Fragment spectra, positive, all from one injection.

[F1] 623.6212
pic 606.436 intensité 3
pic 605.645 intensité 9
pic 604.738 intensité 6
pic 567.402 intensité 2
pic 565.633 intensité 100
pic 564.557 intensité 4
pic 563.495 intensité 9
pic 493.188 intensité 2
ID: Likely inorganic or metal-containing ion. This scan alone may not settle the call. (p = 0.78). Retention 22.8 min.

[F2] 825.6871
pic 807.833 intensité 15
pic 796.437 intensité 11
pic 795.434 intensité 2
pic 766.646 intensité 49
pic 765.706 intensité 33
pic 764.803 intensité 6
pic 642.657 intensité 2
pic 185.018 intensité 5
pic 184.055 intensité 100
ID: Tentative composition C48H94N2O6P+. This scan alone may not settle the call. Retention 22.9 min.

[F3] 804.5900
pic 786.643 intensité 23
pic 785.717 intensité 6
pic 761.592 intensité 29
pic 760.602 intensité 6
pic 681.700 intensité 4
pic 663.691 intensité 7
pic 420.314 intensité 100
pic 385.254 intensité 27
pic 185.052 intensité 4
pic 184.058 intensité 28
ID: The ion is C47H83NO7P+. Class: Glycerophospholipids. This scan alone may not settle the call. (p = 0.97). Retention 22.9 min.
Assigned peaks: 385.254 C28H33O+; 760.602 C46H83NO5P+ (loss of CO2)

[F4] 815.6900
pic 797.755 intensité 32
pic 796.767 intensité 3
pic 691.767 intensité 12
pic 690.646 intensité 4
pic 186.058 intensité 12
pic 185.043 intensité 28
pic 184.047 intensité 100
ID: Tentative composition C47H94N2O6P+. The selected precursor is its M+2 isotope peak. Retention 23.0 min.

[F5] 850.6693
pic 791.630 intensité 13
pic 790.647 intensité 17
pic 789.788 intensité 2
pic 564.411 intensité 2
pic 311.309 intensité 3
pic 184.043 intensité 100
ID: A weak lead: PC O-42:5, C50H92NO7P, [M+H]+. This scan alone may not settle the call. (p = 0.63). Retention 23.0 min.
Assigned peaks: 790.647 C48H89NO5P+ (loss of C2H4O2); 791.630 C48H88O6P+ (loss of C2H5NO)

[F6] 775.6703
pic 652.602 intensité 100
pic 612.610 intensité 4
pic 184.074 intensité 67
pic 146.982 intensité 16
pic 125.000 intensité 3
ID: Tentative composition C44H92N2O6P+. Retention 23.1 min.

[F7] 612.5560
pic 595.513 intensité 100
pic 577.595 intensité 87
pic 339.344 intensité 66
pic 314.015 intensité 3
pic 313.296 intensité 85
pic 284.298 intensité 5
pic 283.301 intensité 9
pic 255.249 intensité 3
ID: Tentative composition C37H74NO5+. This scan alone may not settle the call. Retention 23.3 min.

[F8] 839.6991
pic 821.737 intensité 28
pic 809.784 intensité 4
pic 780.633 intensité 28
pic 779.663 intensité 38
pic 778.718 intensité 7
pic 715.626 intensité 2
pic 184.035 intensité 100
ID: Tentative composition C49H96N2O6P+. This scan alone may not settle the call. Retention 23.3 min.

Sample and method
Sample origin: Homo sapiens
Instrument: LTQ Velos ETD
Preparation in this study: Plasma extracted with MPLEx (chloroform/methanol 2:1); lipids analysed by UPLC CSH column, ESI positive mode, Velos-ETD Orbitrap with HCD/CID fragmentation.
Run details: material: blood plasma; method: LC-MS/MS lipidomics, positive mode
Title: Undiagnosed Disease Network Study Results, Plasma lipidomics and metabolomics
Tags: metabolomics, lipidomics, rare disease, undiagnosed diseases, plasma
